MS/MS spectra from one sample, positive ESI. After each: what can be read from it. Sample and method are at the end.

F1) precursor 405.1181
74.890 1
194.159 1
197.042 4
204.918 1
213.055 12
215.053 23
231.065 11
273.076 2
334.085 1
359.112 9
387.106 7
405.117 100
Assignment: Mass differences fit CH2O2 to 359.112, C5H8O4 to 273.076. No formula scored well. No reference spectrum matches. Eluted at 1.9 min.

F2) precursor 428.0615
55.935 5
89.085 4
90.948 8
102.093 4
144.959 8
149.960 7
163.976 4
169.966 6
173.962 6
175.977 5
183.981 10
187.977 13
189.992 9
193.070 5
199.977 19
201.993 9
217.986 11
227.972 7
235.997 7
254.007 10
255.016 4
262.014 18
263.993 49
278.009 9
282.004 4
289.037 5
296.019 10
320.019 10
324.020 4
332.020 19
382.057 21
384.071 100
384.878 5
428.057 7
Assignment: Probably not a sample metabolite as such: iron adduct ion, FeC13H24O12+. Eluted at 1.9 min.

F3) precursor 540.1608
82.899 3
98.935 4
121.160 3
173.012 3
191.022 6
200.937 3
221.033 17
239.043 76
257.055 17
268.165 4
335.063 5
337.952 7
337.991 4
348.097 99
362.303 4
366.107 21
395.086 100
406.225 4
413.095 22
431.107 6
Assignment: Ion formula probably C19H32NaO16+. The selected precursor is its M+1 isotope peak. Eluted at 1.9 min.

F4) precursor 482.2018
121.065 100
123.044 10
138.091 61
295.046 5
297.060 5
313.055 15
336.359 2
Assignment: Formula candidates: C23H32NO10+ (74% of fragment height). Top candidate: [M+NH4]+ of C23H28O10. Under C23H32NO10+: fragment formulas: 313.055 C13H13O9+, 297.060 C13H13O8+, 295.046 C13H11O8+, 123.044 C7H7O2+, 121.065 C8H9O+. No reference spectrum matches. Eluted at 2.0 min.

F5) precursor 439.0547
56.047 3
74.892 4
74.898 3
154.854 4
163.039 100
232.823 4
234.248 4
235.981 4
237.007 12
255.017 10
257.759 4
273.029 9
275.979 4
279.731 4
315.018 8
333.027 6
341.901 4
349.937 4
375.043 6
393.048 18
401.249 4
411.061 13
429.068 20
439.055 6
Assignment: Probably not a sample metabolite as such: calcium adduct ion, CaC17H19O11+. Eluted at 2.2 min.

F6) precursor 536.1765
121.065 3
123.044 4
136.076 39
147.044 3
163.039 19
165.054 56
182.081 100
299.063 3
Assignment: Formula candidates: C25H30NO12+ (89% of fragment height). Top candidate: [M+NH4]+ of C25H26O12. Under C25H30NO12+: peaks explained: 182.081 C9H12NO3+, 165.054 C9H9O3+, 163.039 C9H7O3+. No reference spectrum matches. Eluted at 2.3 min.

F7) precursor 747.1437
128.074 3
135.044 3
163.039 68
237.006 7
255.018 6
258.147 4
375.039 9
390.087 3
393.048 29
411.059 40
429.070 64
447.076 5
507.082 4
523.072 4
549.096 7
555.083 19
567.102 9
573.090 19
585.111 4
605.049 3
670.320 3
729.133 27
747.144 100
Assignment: Mass differences fit H2O to 729.133. Formula candidates: C27H33F2O22+ (97% of fragment height); C22H39N2O22S2+ (97% of fragment height). Top candidate: [M+H]+ of C27H32F2O22. Under C27H33F2O22+: assigned ions: 729.133 C27H31F2O21+, 573.090 C20H23F2O17+, 523.072 C19H20FO16+, 375.039 C11H13F2O12+, 255.018 C4H9F2O10+, 237.006 C4H7F2O9+, 163.039 C9H7O3+, 135.044 C8H7O2+. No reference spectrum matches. Eluted at 2.4 min.

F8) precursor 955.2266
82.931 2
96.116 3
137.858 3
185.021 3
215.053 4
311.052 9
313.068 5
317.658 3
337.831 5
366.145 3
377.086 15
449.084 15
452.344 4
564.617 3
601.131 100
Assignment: Ion formula probably C46H44NaO21+. Another ion of the same compound would help confirm this. Eluted at 3.3 min.
Peak formulas, by exact mass: 311.052 = C15H12NaO6+; 313.068 = C15H14NaO6+; 449.084 = C22H18NaO9+; 601.131 = C30H26NaO12+

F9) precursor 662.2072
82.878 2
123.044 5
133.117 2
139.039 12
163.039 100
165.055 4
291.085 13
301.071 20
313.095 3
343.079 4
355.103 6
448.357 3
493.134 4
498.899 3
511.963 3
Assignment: Ion formula probably C31H36NO15+. Eluted at 3.6 min.
Peak formulas, by exact mass: 123.044 = C7H7O2+; 139.039 = C7H7O3+; 163.039 = C9H7O3+; 165.055 = C9H9O3+; 301.071 = C16H13O6+; 355.103 = C16H19O9+; 493.134 = C23H25O12+

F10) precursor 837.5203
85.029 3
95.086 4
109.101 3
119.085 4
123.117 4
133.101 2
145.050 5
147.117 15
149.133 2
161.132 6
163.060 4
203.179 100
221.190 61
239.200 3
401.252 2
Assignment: Small ions: 161.132 C12H17+, 147.117 C11H15+. No formula scored well. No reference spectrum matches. Eluted at 4.3 min.

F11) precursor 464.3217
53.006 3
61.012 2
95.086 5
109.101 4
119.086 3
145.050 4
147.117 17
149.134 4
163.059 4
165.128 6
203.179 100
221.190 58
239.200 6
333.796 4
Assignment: Ion C23H46NO8+, likely [M+NH4]+ of C23H42O8; structure open. Eluted at 4.3 min.
Peak formulas, by exact mass: 95.086 = C7H11+; 147.117 = C11H15+; 165.128 = C11H17O+; 203.179 = C15H23+; 221.190 = C15H25O+; 239.200 = C15H27O2+

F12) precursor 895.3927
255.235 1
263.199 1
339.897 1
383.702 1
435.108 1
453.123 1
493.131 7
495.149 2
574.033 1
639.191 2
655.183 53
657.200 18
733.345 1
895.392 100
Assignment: Ion formula probably C44H63O19+. Another ion of the same compound would help confirm this. Eluted at 4.5 min.

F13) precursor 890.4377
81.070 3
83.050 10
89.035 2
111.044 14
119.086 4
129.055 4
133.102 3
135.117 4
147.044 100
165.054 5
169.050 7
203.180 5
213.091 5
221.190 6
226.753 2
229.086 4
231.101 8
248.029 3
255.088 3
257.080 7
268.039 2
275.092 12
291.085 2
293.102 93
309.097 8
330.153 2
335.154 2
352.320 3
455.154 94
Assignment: Ion formula probably C42H68NO19+. Another ion of the same compound would help confirm this. Eluted at 4.5 min.
Peak formulas, by exact mass: 83.050 = C5H7O+; 111.044 = C6H7O2+; 147.044 = C9H7O2+; 165.054 = C9H9O3+; 169.050 = C8H9O4+; 203.180 = C15H23+; 213.091 = C14H13O2+; 221.190 = C15H25O+; 231.101 = C14H15O3+; 257.080 = C15H13O4+; 275.092 = C15H15O5+; 293.102 = C15H17O6+; 309.097 = C15H17O7+; 455.154 = C21H27O11+

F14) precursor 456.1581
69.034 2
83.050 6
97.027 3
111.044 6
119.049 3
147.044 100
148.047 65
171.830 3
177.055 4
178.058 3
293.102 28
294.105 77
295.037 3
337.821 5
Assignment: Mass differences fit C6H10O5 to 294.105. Small ions: 111.044 C6H7O2+, 83.050 C5H7O+. No formula scored well. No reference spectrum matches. Eluted at 4.7 min.

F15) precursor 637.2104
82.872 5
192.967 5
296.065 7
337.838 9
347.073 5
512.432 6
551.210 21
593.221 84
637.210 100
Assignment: Ion formula probably C28H38NaO15+. Eluted at 4.8 min.
Peak formulas, by exact mass: 347.073 = C15H16NaO8+; 551.210 = C25H36NaO12+ (C3H2O3 lost); 593.221 = C27H38NaO13+ (CO2 lost); 637.210 = C28H38NaO15+ precursor

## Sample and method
Source: Rhaphiolepis umbellata
MS platform: Orbitrap Fusion
Sample: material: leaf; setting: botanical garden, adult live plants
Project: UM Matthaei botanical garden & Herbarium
